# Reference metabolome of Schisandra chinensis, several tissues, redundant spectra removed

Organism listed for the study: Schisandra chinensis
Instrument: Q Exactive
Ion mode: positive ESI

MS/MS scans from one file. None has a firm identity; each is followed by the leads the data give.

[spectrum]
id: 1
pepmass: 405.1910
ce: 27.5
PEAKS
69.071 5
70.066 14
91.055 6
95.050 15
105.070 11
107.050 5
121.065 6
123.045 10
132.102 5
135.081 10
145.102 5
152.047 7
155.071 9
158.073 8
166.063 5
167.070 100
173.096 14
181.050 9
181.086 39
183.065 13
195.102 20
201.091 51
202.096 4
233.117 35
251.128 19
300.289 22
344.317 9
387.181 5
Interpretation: Low-mass fragments fit 155.071 C8H11O3+, 135.081 C9H11O+, 132.102 C6H14NO2+, 123.045 C7H7O2+, 121.065 C8H9O+, 107.050 C7H7O+, 105.070 C8H9+, 95.050 C6H7O+, 91.055 C7H7+. No confident formula. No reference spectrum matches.

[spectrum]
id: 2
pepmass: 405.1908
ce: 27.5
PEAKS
137.060 7 [C8H9O2+]
237.091 6
249.091 8
251.070 7
255.066 6
265.086 12
277.087 7
280.108 8
281.117 7
285.075 9
287.092 12 [C16H15O5+]
293.081 10
295.096 6
295.133 14 [C19H19O3+]
299.091 7
308.105 8
309.112 13 [C19H17O4+]
312.135 6
317.102 7 [C17H17O6+]
323.128 30 [C20H19O4+]
324.134 10
325.106 8
340.131 11 [C20H20O5+•]
341.137 16
355.154 100 [C21H23O5+]
356.161 53
387.180 63 [C22H27O6+]
388.182 7
Interpretation: Tentatively COc1cc2c(c(O)c1OC)-c1c(cc(O)c(OC)c1OC)CC(C)C(C)(O)C2 or a related isomer (C22H28O7, [M+H]+).

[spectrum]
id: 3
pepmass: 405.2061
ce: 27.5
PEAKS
79.055 34 [C6H7+]
81.071 67 [C6H9+]
91.055 35 [C7H7+]
93.070 19 [C7H9+]
105.070 32 [C8H9+]
109.065 93 [C7H9O+]
117.070 20 [C9H9+]
128.062 19 [C10H8+•]
129.070 35 [C10H9+]
131.086 32 [C10H11+]
135.081 37 [C9H11O+]
137.060 54 [C8H9O2+]
142.078 19 [C11H10+•]
143.086 34 [C11H11+]
145.101 19 [C11H13+]
147.081 24 [C10H11O+]
155.086 62 [C12H11+]
157.101 27 [C12H13+]
167.086 21 [C13H11+]
169.101 21 [C13H13+]
173.096 34 [C12H13O+]
179.086 28 [C14H11+]
207.117 24 [C16H15+]
209.133 33 [C16H17+]
225.127 29 [C16H17O+]
227.143 87 [C16H19O+]
387.195 21 [C26H27O3+]
405.206 100 [precursor]
Interpretation: Best ion formula, uncertain: C26H29O4+.

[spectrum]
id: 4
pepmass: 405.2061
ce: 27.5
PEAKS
79.055 27 [C6H7+]
81.071 74 [C6H9+]
91.055 28 [C7H7+]
93.070 19 [C7H9+]
105.070 27 [C8H9+]
109.065 76 [C7H9O+]
117.070 22 [C9H9+]
128.062 16 [C10H8+•]
129.070 28 [C10H9+]
131.086 27 [C10H11+]
135.081 31 [C9H11O+]
137.060 67 [C8H9O2+]
141.070 16 [C11H9+]
143.086 30 [C11H11+]
147.081 20 [C10H11O+]
155.086 62 [C12H11+]
157.101 27 [C12H13+]
167.086 18 [C13H11+]
169.101 19 [C13H13+]
173.096 39 [C12H13O+]
179.086 25 [C14H11+]
187.112 16 [C13H15O+]
207.117 25 [C16H15+]
209.132 24 [C16H17+]
225.127 25 [C16H17O+]
227.143 67 [C16H19O+]
387.194 24
405.206 100 [precursor]
Interpretation: Best ion formula, uncertain: C26H29O4+.

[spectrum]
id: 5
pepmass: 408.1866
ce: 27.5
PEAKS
68.998 4
85.029 4 [C4H5O2+]
123.044 47 [C7H7O2+]
147.044 8 [C9H7O2+]
151.039 10 [C8H7O3+]
163.039 12 [C9H7O3+]
167.070 100 [C9H11O3+]
175.039 10 [C10H7O3+]
187.039 4 [C11H7O3+]
189.054 7 [C11H9O3+]
193.050 10 [C10H9O4+]
193.085 5 [C11H13O3+]
201.055 4
203.034 18 [C11H7O4+]
211.097 14 [C11H15O4+]
213.055 5 [C13H9O3+]
215.034 5 [C12H7O4+]
229.050 10
229.107 7 [C11H17O5+]
245.045 23
247.059 4
257.045 34
258.052 6
259.060 11
271.060 11
283.060 12
287.055 49
299.055 7
Interpretation: Tentatively COc1cc(CC(O)CO)cc(OC)c1OC1OC(CO)C(O)C(O)C1O or a related isomer (C17H26O10, [M+NH4]+).

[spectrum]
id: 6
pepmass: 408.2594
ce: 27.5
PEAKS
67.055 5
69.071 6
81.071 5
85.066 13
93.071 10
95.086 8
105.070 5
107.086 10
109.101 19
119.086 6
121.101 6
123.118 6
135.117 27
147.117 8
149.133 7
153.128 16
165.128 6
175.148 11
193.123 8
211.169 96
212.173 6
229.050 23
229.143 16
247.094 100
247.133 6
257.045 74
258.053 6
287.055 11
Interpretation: Low-mass fragments fit 165.128 C11H17O+, 153.128 C10H17O+, 149.133 C11H17+, 147.117 C11H15+, 135.117 C10H15+, 123.118 C9H15+, 121.101 C9H13+, 119.086 C9H11+, 109.101 C8H13+, 107.086 C8H11+, 105.070 C8H9+, 95.086 C7H11+. No confident formula. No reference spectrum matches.

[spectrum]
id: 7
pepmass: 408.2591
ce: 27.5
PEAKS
57.034 10 [C3H5O+]
67.055 10 [C5H7+]
79.055 8 [C6H7+]
81.034 48 [C5H5O+]
81.071 16 [C6H9+]
83.086 11 [C6H11+]
85.029 14 [C4H5O2+]
91.055 10 [C7H7+]
93.071 10 [C7H9+]
95.050 11 [C6H7O+]
95.086 17 [C7H11+]
105.071 11 [C8H9+]
107.086 13 [C8H11+]
109.102 22 [C8H13+]
119.086 52 [C9H11+]
121.101 15 [C9H13+]
123.117 9 [C9H15+]
131.086 8 [C10H11+]
133.101 27 [C10H13+]
135.117 18 [C10H15+]
137.096 11 [C9H13O+]
147.117 7 [C11H15+]
175.148 38 [C13H19+]
193.123 13 [C12H17O2+]
193.159 87 [C13H21O+]
211.169 12 [C13H23O2+]
267.159 100
268.163 9
Interpretation: Likely formula C19H34O8 ([M+NH4]+, ion C19H38NO8+).

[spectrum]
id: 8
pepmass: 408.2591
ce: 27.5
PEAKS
58.082 11
67.055 22 [C5H7+]
71.103 22
79.055 11 [C6H7+]
81.071 15 [C6H9+]
84.966 13
85.029 12 [C4H5O2+]
91.055 18 [C7H7+]
99.081 16 [C6H11O+]
105.071 19 [C8H9+]
107.086 47 [C8H11+]
109.102 16 [C8H13+]
133.101 100 [C10H13+]
151.112 35 [C10H15O+]
169.122 33 [C10H17O2+]
193.160 17 [C13H21O+]
257.044 14
278.231 12
294.097 14
329.017 12
390.133 14
Interpretation: Likely formula C19H34O8 ([M+NH4]+, ion C19H38NO8+).

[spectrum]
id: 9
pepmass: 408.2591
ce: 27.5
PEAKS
57.034 10 [C3H5O+]
67.055 10 [C5H7+]
79.055 8 [C6H7+]
81.034 48 [C5H5O+]
81.071 16 [C6H9+]
83.086 11 [C6H11+]
85.029 14 [C4H5O2+]
91.055 10 [C7H7+]
93.071 10 [C7H9+]
95.050 11 [C6H7O+]
95.086 17 [C7H11+]
105.071 11 [C8H9+]
107.086 13 [C8H11+]
109.102 22 [C8H13+]
119.086 52 [C9H11+]
121.101 15 [C9H13+]
123.117 9 [C9H15+]
131.086 8 [C10H11+]
133.101 27 [C10H13+]
135.117 18 [C10H15+]
137.096 11 [C9H13O+]
147.117 7 [C11H15+]
175.148 38 [C13H19+]
193.123 13 [C12H17O2+]
193.159 87 [C13H21O+]
211.169 12 [C13H23O2+]
267.159 100
268.163 9
Interpretation: Likely formula C19H34O8 ([M+NH4]+, ion C19H38NO8+).

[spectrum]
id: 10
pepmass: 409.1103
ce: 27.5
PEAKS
123.044 11 [C7H7O2+]
125.060 2 [C7H9O2+]
135.044 1 [C8H7O2+]
139.039 2 [C7H7O3+]
147.044 2 [C9H7O2+]
149.060 1 [C9H9O2+]
151.039 4 [C8H7O3+]
161.060 1 [C10H9O2+]
163.039 8 [C9H7O3+]
175.040 2 [C10H7O3+]
177.055 2 [C10H9O3+]
185.042 10 [C6H10NaO5+]
193.050 2 [C10H9O4+]
203.034 3 [C11H7O4+]
213.055 2 [C13H9O3+]
229.050 3
241.050 2 [C14H9O4+]
245.045 5
246.050 2
247.059 14 [C11H12NaO5+]
257.044 11 [C14H9O5+]
258.052 2 [C14H10O5+•]
259.060 7 [C14H11O5+]
271.061 2 [C15H11O5+]
283.060 4 [C16H11O5+]
287.055 10 [C15H11O6+]
299.056 2 [C16H11O6+]
409.111 100 [precursor]
Interpretation: Tentatively Sinapic acid O-glucoside, COc1cc(C=CC(=O)O)cc(OC)c1OC1OC(CO)C(O)C(O)C1O or a related isomer (C17H22O10, [M+Na]+).
Possible structures for C17H22O10 [M+Na]+ (probability): 0.29 Sinapic acid O-glucoside, COc1cc(C=CC(=O)O)cc(OC)c1OC1OC(CO)C(O)C(O)C1O | 0.71 none of these

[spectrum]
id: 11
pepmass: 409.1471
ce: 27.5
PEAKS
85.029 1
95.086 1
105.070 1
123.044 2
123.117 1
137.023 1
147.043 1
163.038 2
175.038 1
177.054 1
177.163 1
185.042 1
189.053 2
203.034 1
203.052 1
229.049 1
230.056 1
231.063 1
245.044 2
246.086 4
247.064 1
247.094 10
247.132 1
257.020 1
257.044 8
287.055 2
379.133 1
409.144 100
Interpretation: Neutral losses: C6H10O5 to 247.094. Low-mass fragments fit 123.117 C9H15+, 123.044 C7H7O2+, 105.070 C8H9+, 95.086 C7H11+. No confident formula. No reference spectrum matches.

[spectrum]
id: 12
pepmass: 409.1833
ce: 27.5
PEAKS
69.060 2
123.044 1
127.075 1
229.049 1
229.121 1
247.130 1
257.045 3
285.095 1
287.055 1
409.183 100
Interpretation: Best ion formula, uncertain: C19H30NaO8+.

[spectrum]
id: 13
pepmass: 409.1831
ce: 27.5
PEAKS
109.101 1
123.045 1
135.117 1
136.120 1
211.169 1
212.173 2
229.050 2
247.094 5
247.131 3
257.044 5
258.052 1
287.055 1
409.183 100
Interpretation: Neutral losses: C6H10O5 to 247.131. Low-mass fragments fit 135.117 C10H15+, 123.045 C7H7O2+, 109.101 C8H13+. No confident formula. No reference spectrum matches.

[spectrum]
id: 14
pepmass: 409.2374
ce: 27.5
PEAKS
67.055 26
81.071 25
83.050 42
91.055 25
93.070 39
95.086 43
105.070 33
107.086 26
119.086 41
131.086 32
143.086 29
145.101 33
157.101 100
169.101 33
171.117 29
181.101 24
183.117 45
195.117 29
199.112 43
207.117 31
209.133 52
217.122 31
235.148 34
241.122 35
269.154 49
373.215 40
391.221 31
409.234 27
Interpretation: Candidate ion formulas, none certain: C26H33O4+ (score 0.79, explains 85%). Assuming C26H33O4+: fragments: 269.154 C18H21O2+, 241.122 C16H17O2+, 235.148 C18H19+, 217.122 C14H17O2+, 209.133 C16H17+, 207.117 C16H15+, 199.112 C14H15O+, 195.117 C15H15+, 183.117 C14H15+, 181.101 C14H13+, 171.117 C13H15+, 169.101 C13H13+, 157.101 C12H13+, 145.101 C11H13+, 143.086 C11H11+, 131.086 C10H11+, 119.086 C9H11+, 107.086 C8H11+, 105.070 C8H9+, 95.086 C7H11+, 93.070 C7H9+, 91.055 C7H7+, 83.050 C5H7O+, 81.071 C6H9+, 67.055 C5H7+. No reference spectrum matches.

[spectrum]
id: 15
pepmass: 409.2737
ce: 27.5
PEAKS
55.055 22 [C4H7+]
67.055 20 [C5H7+]
79.055 27 [C6H7+]
81.071 43 [C6H9+]
91.055 42 [C7H7+]
93.071 50 [C7H9+]
95.050 50 [C6H7O+]
95.086 34 [C7H11+]
105.070 100 [C8H9+]
107.086 30 [C8H11+]
119.086 68 [C9H11+]
121.065 20 [C8H9O+]
121.102 15 [C9H13+]
123.081 23 [C8H11O+]
131.086 24 [C10H11+]
133.101 23 [C10H13+]
143.085 18 [C11H11+]
145.101 36 [C11H13+]
147.080 22 [C10H11O+]
147.117 36 [C11H15+]
151.076 21 [C9H11O2+]
157.101 24 [C12H13+]
159.117 17 [C12H15+]
165.091 44 [C10H13O2+]
175.112 30 [C12H15O+]
203.143 19 [C14H19O+]
221.154 84 [C14H21O2+]
409.273 54 [precursor]
Interpretation: Likely formula C27H36O3 ([M+H]+, ion C27H37O3+).
Possible structures for C27H36O3 [M+H]+ (probability): 0.23 Apo-10'-violaxanthal, CC(C=CC=O)=CC=CC=C(C)C=CC=C(C)C=CC12OC1(C)CC(O)CC2(C)C | 0.05 CC(C=CC=O)=CC=CC=C(C)C=CC=C(C)C1C=C2C(C)(C)CC(O)CC2(C)O1 (in silico) | 0.03 CC(=O)CCCC(C)(C)C(=O)C=CC(C)=CC=CC(C)=CC=CC=C(C)C=CC=O | 0.69 none of these

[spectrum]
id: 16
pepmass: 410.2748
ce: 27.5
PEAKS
67.055 10 [C5H7+]
69.034 12 [C4H5O+]
69.071 10 [C5H9+]
79.055 7 [C6H7+]
81.070 18 [C6H9+]
85.029 47 [C4H5O2+]
93.071 14 [C7H9+]
95.086 23 [C7H11+]
97.029 12 [C5H5O2+]
107.086 27 [C8H11+]
109.101 10 [C8H13+]
121.101 45 [C9H13+]
123.044 9 [C7H7O2+]
123.117 66 [C9H15+]
127.039 9 [C6H7O3+]
135.117 11 [C10H15+]
137.059 12 [C8H9O2+]
139.039 9 [C7H7O3+]
145.049 10 [C6H9O4+]
177.164 100 [C13H21+]
189.089 8
195.174 32 [C13H23O+]
213.184 21
230.054 7
247.092 18
248.096 23
258.048 21
288.059 8
Interpretation: Likely CC(O)CCC1C(COC2OC(CO)C(O)C(O)C2O)CC(O)CC1(C)C or a close isomer (C19H36O8, [M+NH4]+).
Possible structures for C19H36O8 [M+NH4]+ (probability): 0.13 CC(O)CCC1C(COC2OC(CO)C(O)C(O)C2O)CC(O)CC1(C)C | 0.03 iso-dihydrodendranthemoside A, CC(O)CCC1(O)C(C)CC(OC2OC(CO)C(O)C(O)C2O)CC1(C)C | 0.84 none of these

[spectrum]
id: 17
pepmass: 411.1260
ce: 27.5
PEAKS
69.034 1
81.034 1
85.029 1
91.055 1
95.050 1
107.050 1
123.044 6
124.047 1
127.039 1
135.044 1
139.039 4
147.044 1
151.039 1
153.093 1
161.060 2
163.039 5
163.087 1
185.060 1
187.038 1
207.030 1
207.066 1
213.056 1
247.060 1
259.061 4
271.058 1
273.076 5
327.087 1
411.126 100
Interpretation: Low-mass fragments fit 139.039 C7H7O3+, 127.039 C6H7O3+, 123.044 C7H7O2+, 107.050 C7H7O+, 95.050 C6H7O+, 85.029 C4H5O2+. No confident formula. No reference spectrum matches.

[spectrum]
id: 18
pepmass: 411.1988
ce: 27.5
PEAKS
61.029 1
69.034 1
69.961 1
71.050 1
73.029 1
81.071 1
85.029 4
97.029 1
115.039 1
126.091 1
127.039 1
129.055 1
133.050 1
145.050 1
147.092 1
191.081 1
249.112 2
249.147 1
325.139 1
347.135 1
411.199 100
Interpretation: Neutral losses: C6H10O5 to 249.147. Low-mass fragments fit 147.092 C9H11N2+, 145.050 C6H9O4+, 133.050 C5H9O4+, 129.055 C6H9O3+, 127.039 C6H7O3+, 126.091 C7H12NO+, 115.039 C5H7O3+, 97.029 C5H5O2+, 85.029 C4H5O2+, 81.071 C6H9+. No confident formula. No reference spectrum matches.

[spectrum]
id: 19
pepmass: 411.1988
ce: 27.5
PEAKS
69.050 2
125.096 1 [C8H13O+]
203.053 1 [C6H12NaO6+]
249.147 1 [C13H22NaO3+]
411.199 100 [precursor]
Interpretation: Likely formula C19H32O8 ([M+Na]+, ion C19H32NaO8+).
Possible structures for C19H32O8 [M+Na]+ (probability): 0.15 CCC=CCC1C(CC(=O)OC)CCC1OC1OC(CO)C(O)C(O)C1O | 0.08 CC(OC1OC(CO)C(O)C(O)C1O)C1CC2C(C)(C)CC(=O)CC2(C)O1 | 0.77 none of these
